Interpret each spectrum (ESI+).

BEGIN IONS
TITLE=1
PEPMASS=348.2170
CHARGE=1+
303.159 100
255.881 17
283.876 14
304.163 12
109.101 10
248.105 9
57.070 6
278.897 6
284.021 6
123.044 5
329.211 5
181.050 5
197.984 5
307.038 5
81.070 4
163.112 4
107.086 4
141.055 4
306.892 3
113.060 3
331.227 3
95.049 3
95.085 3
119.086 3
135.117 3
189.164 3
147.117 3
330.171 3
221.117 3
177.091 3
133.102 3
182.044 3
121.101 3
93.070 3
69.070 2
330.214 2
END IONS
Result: C20H30NO4+; most likely C20H26O4 as [M+NH4]+. No structure assigned. Estimated probability 0.81. Retention 748 s.
Fragment ions: 57.070 C4H9+; 81.070 C6H9+; 107.086 C8H11+; 109.101 C8H13+; 123.044 C7H7O2+; 141.055 C7H9O3+; 163.112 C11H15O+; 181.050 C9H9O4+; 303.159 C18H23O4+ (loss of C2H7N)

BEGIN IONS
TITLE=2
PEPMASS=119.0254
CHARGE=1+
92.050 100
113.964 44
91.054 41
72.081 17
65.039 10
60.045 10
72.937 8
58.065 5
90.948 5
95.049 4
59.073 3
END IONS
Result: Not annotated. Retention 748 s.

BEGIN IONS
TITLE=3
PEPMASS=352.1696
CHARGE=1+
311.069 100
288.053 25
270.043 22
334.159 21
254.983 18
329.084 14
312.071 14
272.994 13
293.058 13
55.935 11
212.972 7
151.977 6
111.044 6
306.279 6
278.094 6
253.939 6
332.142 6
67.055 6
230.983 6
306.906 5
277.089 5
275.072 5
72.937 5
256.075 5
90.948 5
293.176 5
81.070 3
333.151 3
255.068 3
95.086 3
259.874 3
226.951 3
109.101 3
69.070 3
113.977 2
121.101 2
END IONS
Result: Likely iron adduct ion: FeC18H32O3+. Estimated probability 0.77. Retention 749 s.

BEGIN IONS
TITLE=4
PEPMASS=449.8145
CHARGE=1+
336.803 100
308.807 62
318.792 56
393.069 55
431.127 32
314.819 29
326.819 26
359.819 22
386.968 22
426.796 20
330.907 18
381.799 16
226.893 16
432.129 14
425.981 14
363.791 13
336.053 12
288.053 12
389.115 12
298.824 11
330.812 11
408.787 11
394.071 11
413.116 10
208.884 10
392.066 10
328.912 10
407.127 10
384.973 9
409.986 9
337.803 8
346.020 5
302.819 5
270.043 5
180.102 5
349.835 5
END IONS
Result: Reads as inorganic or metal-containing ion. Estimated probability 0.80. Retention 748 s.

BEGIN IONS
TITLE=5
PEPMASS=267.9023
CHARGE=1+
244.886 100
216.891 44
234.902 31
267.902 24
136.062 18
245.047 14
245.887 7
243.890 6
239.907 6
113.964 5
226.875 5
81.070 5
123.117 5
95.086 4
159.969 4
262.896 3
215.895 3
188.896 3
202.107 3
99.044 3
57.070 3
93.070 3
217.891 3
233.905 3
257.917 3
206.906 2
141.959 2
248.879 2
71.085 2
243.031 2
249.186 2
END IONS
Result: Reads as inorganic or metal-containing ion. Estimated probability 0.80. Retention 747 s.

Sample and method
Species: Alternaria
MS platform: Q Exactive
Run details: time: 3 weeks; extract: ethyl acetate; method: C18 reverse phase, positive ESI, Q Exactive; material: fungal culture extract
Study: Chemical and Genetic Fungal Diversity
Tags: LCMS, ALTERNARIA
